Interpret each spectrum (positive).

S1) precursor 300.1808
strong (>30%): 70.066 [C4H8N+] 84.081 [C5H10N+] 86.097 [C5H12N+] 154.123 [C9H16NO+] 166.123 [C10H16NO+] 184.108 184.133 [C10H18NO2+] 300.181 [precursor]
medium (5-30%): 72.082 [C4H10N+] 116.071 [C5H10NO2+]
Identity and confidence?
Ion formula probably C15H26NO5+. Estimated probability 0.55. RT = 2.1 min

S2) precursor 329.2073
strong (>30%): 70.066 [C4H8N+] 84.082 [C5H10N+] 170.118 [C9H16NO2+] 329.209 [precursor]
medium (5-30%): 72.082 [C4H10N+] 86.097 [C5H12N+] 101.060 [C5H9O2+] 116.071 [C5H10NO2+] 120.081 [C8H10N+] 123.044 [C7H7O2+]
Which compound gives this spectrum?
C16H29N2O5+; most likely C16H28N2O5 as [M+H]+. No structure assigned. Likely class: Carboxylic acids and derivatives. Estimated probability 0.86. RT = 2.0 min

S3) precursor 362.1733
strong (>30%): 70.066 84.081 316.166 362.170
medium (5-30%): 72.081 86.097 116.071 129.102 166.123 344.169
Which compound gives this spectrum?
Small ions: 116.071 C5H10NO2+, 86.097 C5H12N+, 84.081 C5H10N+, 72.081 C4H10N+, 70.066 C4H8N+. RT = 2.1 min

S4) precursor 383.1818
strong (>30%): 84.081 [C5H10N+] 130.086 [C6H12NO2+]
medium (5-30%): 70.066 [C4H8N+] 86.097 [C5H12N+] 116.071 [C5H10NO2+] 147.113 [C6H15N2O2+] 191.070 [C11H11O3+] 209.081 [C11H13O4+] 320.149 [C17H22NO5+ (CH5NO2 lost)] 383.180 [precursor]
Best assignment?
C18H27N2O7+; most likely C18H26N2O7 as [M+H]+. No structure assigned. Likely class: Carboxylic acids and derivatives. Estimated probability 0.71. RT = 2.1 min

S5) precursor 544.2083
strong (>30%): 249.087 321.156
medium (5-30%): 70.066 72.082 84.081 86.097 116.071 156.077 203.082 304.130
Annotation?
Small ions: 156.077 C6H10N3O2+, 116.071 C5H10NO2+, 86.097 C5H12N+, 84.081 C5H10N+, 72.082 C4H10N+, 70.066 C4H8N+. RT = 2.1 min

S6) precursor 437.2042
strong (>30%): 70.066 [C4H8N+] 86.097 [C5H12N+] 116.071 [C5H10NO2+] 195.076 [C9H11N2O3+] 223.072 [C10H11N2O4+]
medium (5-30%): 72.082 [C4H10N+] 84.081 [C5H10N+] 129.103 [C6H13N2O+] 294.145 [C14H20N3O4+] 322.141 [C15H20N3O5+]
Annotation?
Ion formula probably C20H29N4O7+. The call may need more than this one scan. Estimated probability 0.60. RT = 2.0 min

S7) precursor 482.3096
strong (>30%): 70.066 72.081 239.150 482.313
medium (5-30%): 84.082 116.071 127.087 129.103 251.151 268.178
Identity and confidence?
Small ions: 129.103 C6H13N2O+, 127.087 C6H11N2O+, 116.071 C5H10NO2+, 84.082 C5H10N+, 72.081 C4H10N+, 70.066 C4H8N+. RT = 2.1 min

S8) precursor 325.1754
strong (>30%): 84.081 [C5H10N+] 137.024 [C7H5O3+] 283.060 325.176 [precursor]
medium (5-30%): 70.066 [C4H8N+] 72.081 [C4H10N+] 86.097 [C5H12N+] 130.087 [C6H12NO2+] 192.102 [C11H14NO2+] 255.134 [C12H19N2O4+ (C4H6O lost)]
Best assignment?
Ion formula probably C16H25N2O5+. Estimated probability 0.53. RT = 2.0 min

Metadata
Source: Homo sapiens
Acquired on: Q Exactive
Study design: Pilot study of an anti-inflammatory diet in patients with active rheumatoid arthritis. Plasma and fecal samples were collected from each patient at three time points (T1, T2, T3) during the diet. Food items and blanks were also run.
Sample: material: feces; clinical group: rheumatoid arthritis; treatment: anti-inflammatory diet; time: visit T1; method: C18 reverse phase, ESI positive, Q Exactive; extract: methanol-water (1:1)
Project: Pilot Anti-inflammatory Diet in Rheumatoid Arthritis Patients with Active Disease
